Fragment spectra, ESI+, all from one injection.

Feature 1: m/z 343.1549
[105.0333, 253] <C7H5O+>
[127.0451, 83]
[157.0831, 100]
[159.0704, 112]
[163.0750, 1000] <C10H11O2+>
[164.0786, 103]
[164.1012, 116]
[170.9992, 86]
[173.1190, 98]
[181.0822, 165]
[182.0842, 90]
[183.0995, 479]
[184.1029, 93]
[211.0868, 86]
[244.0519, 110]
[254.9815, 87]
[263.0689, 86] <C17H11O3+ (loss of C3H12O2)>
[267.1632, 101]
-> [M+H]+ of C20H22O5; a weak lead is Di(propylene glycol) dibenzoate, CC(COCC(C)OC(=O)c1ccccc1)OC(=O)c1ccccc1 or something close to it. Observed at 0.8 min.
Chance of each structure for C20H22O5 [M+H]+: Di(propylene glycol) dibenzoate, CC(COCC(C)OC(=O)c1ccccc1)OC(=O)c1ccccc1 0.43; 2-(2-benzoyloxypropoxy)propyl benzoate, CC(COC(=O)c1ccccc1)OCC(C)OC(=O)c1ccccc1 0.04; none of these 0.53

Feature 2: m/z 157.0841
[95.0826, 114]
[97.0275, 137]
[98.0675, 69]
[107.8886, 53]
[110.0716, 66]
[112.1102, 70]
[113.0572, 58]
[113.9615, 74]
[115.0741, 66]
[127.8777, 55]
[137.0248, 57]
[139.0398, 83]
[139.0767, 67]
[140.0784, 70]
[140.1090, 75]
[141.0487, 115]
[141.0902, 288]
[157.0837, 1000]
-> Tentative composition C6H14NaO3+. This scan alone may not settle the call. Observed at 0.8 min.

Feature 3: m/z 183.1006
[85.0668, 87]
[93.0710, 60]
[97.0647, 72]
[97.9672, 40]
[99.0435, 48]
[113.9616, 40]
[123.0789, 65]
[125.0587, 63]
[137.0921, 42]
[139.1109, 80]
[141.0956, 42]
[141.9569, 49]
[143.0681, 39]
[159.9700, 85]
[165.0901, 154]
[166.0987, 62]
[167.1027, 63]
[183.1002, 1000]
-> Tentative composition C6H11N6O+. This scan alone may not settle the call. Observed at 0.8 min.

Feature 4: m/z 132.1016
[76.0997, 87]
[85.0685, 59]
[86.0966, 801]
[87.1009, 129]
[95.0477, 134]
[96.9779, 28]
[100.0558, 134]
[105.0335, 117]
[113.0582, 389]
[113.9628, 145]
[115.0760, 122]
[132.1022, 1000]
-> Composition C6H14NO2+; not identified further. This scan alone may not settle the call. Observed at 0.9 min.

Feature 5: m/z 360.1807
[105.0330, 299] <C7H5O+>
[122.0471, 25]
[127.0719, 28]
[141.0918, 26]
[160.8251, 33]
[163.0758, 1000] <C10H11O2+>
[164.0785, 103]
[174.0460, 31]
[192.1040, 26]
[215.1387, 28]
[220.1091, 33]
[224.0966, 37]
[225.1035, 27]
[227.0942, 26]
[259.0988, 26]
[288.9968, 28]
[297.1434, 29]
[313.0688, 26]
-> Tentatively Di(propylene glycol) dibenzoate, CC(COCC(C)OC(=O)c1ccccc1)OC(=O)c1ccccc1 (C20H22O5, [M+NH4]+). Class: Benzene and substituted derivatives. Observed at 0.9 min.
Chance of each structure for C20H22O5 [M+NH4]+: Di(propylene glycol) dibenzoate, CC(COCC(C)OC(=O)c1ccccc1)OC(=O)c1ccccc1 0.59; 2-(2-benzoyloxypropoxy)propyl benzoate, CC(COC(=O)c1ccccc1)OCC(C)OC(=O)c1ccccc1 0.14; 2-(1-benzoyloxypropan-2-yloxy)propyl benzoate, CC(COC(=O)c1ccccc1)OC(C)COC(=O)c1ccccc1 0.06; 3-(3-benzoyloxypropoxy)propyl benzoate, O=C(OCCCOCCCOC(=O)c1ccccc1)c1ccccc1 0.04; none of these 0.17

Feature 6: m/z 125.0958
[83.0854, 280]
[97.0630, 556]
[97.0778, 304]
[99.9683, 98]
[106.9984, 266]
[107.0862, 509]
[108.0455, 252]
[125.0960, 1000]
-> Ion C8H13O+, likely [M+H]+ of C8H12O; structure open. Observed at 0.9 min.

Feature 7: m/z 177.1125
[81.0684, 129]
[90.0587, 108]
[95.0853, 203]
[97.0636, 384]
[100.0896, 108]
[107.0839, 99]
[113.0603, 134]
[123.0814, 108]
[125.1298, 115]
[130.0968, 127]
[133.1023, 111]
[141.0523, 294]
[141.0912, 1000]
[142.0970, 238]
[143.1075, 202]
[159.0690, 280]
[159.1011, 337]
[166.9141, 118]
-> Ion C8H17O4+, likely [M+H]+ of C8H16O4; structure open. Observed at 0.9 min.

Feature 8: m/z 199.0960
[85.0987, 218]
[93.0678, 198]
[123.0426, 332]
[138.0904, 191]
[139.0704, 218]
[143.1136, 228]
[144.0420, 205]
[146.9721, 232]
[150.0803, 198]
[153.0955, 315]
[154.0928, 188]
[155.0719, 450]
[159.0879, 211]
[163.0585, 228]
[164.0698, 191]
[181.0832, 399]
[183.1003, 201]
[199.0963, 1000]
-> Tentative composition C10H15O4+. This scan alone may not settle the call. Much of the strong signal is not assigned to this ion. Observed at 0.9 min.

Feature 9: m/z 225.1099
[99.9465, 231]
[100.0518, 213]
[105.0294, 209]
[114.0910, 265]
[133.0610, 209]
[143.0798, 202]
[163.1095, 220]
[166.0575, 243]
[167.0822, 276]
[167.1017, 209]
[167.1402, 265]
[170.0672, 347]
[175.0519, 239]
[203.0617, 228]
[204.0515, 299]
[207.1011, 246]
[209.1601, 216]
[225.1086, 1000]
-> Tentative composition C10H18NaO4+. This scan alone may not settle the call. Much of the strong signal is not assigned to this ion. Observed at 1.0 min.

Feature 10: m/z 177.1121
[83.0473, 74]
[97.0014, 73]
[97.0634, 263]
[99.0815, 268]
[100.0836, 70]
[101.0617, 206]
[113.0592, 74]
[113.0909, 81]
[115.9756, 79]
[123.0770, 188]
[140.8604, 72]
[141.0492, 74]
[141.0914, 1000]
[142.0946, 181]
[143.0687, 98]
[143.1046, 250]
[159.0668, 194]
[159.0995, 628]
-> Ion C8H17O4+, likely [M+H]+ of C8H16O4; structure open. Observed at 1.0 min.

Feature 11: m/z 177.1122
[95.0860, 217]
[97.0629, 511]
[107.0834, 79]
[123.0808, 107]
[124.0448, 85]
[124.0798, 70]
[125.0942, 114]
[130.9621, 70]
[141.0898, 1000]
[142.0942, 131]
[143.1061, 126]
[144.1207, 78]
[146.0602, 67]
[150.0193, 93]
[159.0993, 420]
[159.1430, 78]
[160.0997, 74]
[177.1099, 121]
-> Ion C8H17O4+, likely [M+H]+ of C8H16O4; structure open. Observed at 1.0 min.

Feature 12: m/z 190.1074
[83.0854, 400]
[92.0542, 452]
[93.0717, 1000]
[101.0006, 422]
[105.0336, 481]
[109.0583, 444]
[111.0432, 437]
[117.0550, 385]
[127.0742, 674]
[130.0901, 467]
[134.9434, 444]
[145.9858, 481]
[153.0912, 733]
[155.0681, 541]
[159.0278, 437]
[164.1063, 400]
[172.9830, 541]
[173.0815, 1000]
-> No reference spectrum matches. No formula scored well. Neutral losses: NH3 to 173.0815. Low-mass fragments fit 117.0550 C5H9O3+, 83.0854 C6H11+. Observed at 1.0 min.

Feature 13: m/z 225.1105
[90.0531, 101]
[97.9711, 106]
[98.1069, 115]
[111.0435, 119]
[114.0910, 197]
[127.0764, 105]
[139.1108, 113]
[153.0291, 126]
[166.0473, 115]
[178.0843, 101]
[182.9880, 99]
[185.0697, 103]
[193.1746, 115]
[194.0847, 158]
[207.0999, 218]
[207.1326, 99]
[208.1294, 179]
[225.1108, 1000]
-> Tentative composition C10H18NaO4+. This scan alone may not settle the call. Observed at 1.1 min.

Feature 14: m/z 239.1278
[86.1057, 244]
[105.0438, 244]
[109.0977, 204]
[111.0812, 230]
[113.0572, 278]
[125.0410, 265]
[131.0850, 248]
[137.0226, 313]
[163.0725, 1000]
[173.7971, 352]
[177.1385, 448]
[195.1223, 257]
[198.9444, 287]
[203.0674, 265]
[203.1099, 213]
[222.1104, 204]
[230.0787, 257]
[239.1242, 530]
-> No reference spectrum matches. No formula scored well. Low-mass fragments fit 131.0850 C10H11+, 111.0812 C7H11O+. Observed at 1.1 min.

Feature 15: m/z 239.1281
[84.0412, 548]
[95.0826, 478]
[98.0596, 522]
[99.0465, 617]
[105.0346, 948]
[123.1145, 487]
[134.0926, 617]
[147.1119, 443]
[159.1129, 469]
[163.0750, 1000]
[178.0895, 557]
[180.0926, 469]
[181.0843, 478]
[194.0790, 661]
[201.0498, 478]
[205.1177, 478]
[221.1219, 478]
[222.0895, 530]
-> Tentative composition C13H19O4+. Much of the strong signal is not assigned to this ion. Observed at 1.1 min.

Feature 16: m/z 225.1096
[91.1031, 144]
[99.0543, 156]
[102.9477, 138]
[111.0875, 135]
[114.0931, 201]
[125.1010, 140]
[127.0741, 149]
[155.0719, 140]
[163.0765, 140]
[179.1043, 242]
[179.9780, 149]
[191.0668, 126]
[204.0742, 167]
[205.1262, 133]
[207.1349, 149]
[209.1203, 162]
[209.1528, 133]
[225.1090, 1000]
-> Tentative composition C10H18NaO4+. This scan alone may not settle the call. Observed at 1.1 min.

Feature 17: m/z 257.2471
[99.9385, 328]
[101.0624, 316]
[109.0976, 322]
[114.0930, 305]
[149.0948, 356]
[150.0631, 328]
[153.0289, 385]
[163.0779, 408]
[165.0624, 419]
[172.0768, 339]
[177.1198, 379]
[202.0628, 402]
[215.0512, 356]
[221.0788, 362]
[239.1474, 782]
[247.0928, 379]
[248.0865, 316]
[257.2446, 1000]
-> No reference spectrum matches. No formula scored well. Observed at 1.2 min.

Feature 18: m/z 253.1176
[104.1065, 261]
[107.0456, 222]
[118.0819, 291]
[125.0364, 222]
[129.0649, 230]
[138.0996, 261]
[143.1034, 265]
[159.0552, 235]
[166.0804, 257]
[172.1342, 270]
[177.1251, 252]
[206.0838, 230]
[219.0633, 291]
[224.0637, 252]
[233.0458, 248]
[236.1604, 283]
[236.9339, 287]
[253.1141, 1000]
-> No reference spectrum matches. No formula scored well. Low-mass fragments fit 172.1342 C9H18NO2+, 104.1065 C5H14NO+. Observed at 1.2 min.

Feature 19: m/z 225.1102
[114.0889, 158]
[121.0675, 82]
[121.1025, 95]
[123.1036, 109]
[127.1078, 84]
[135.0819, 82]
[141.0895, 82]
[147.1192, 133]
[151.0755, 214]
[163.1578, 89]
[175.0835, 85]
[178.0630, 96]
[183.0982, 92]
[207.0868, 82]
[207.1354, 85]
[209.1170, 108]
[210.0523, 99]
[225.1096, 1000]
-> Tentative composition C10H18NaO4+. This scan alone may not settle the call. Observed at 1.3 min.

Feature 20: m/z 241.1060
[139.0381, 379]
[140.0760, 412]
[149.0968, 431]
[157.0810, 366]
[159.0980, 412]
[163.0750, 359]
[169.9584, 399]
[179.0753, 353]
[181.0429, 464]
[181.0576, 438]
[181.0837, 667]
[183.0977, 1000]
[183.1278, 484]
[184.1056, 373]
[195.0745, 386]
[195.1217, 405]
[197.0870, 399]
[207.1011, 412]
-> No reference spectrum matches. No formula scored well. Neutral losses: C2H4O2 to 181.0837. Low-mass fragments fit 149.0968 C10H13O+. Observed at 1.3 min.

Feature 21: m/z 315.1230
[105.0335, 211] <C7H5O+>
[149.0601, 1000] <C9H9O2+>
[150.0614, 136]
[154.1624, 20]
[157.0839, 70]
[181.0864, 28]
[183.0937, 26]
[188.0700, 22]
[243.0809, 24]
[256.0841, 26]
[257.0859, 22]
-> [M+H]+ of C18H18O5; a weak lead is Diethylene glycol dibenzoate, O=C(OCCOCCOC(=O)c1ccccc1)c1ccccc1 or something close to it. This scan alone may not settle the call. Observed at 1.3 min.
Chance of each structure for C18H18O5 [M+H]+: Diethylene glycol dibenzoate, O=C(OCCOCCOC(=O)c1ccccc1)c1ccccc1 0.31; none of these 0.69

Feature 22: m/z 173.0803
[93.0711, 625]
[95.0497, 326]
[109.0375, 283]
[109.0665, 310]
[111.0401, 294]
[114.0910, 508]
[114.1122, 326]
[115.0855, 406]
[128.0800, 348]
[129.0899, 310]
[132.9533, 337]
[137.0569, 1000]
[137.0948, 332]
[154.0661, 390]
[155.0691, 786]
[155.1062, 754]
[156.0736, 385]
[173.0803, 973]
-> Tentative composition C8H13O4+. This scan alone may not settle the call. Much of the strong signal is not assigned to this ion. Observed at 1.4 min.

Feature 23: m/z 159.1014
[81.0720, 112]
[90.9475, 114]
[93.0716, 117]
[95.0867, 230]
[97.0643, 294] <C6H9O+ (loss of C2H6O2)>
[98.0674, 107]
[98.9493, 104]
[112.0827, 92]
[113.0976, 100]
[123.0811, 120] <C8H11O+ (loss of 2 H2O)>
[125.0209, 95]
[132.0860, 92]
[138.0412, 105]
[141.0540, 90]
[141.0905, 1000] <C8H13O2+ (loss of H2O)>
[141.9584, 90]
[142.0945, 209]
[159.1014, 139] <C8H15O3+ (precursor)>
-> Ion C8H15O3+, likely [M+H]+ of C8H14O3; structure open. Observed at 1.4 min.

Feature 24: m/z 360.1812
[83.0528, 40]
[105.0330, 312] <C7H5O+>
[108.8570, 39]
[116.8981, 37]
[143.1060, 37]
[163.0753, 1000] <C10H11O2+>
[164.0803, 135]
[165.0754, 60] <C6H13O5+>
[183.0988, 110]
[187.1035, 35]
[199.0582, 87]
[199.0923, 45]
[203.0964, 37]
[240.0840, 47]
[265.0976, 38]
[271.1189, 46]
[280.1413, 37]
[343.1530, 50] <C20H23O5+ (loss of NH3)>
-> Tentative composition C20H26NO5+. Observed at 1.4 min.

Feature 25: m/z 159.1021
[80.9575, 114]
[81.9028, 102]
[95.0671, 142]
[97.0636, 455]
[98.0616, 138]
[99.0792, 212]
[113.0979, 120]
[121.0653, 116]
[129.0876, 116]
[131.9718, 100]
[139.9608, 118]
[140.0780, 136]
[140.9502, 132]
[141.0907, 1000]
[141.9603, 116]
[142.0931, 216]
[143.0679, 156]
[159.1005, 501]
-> Ion C8H15O3+, likely [M+H]+ of C8H14O3; structure open. Observed at 1.5 min.

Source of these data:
Sample origin: Homo sapiens
Instrument: maXis
Preparation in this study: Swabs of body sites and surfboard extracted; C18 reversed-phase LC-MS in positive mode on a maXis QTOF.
Material: skin swab: Head
Method: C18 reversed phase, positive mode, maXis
Study: Surferbiome Ireland
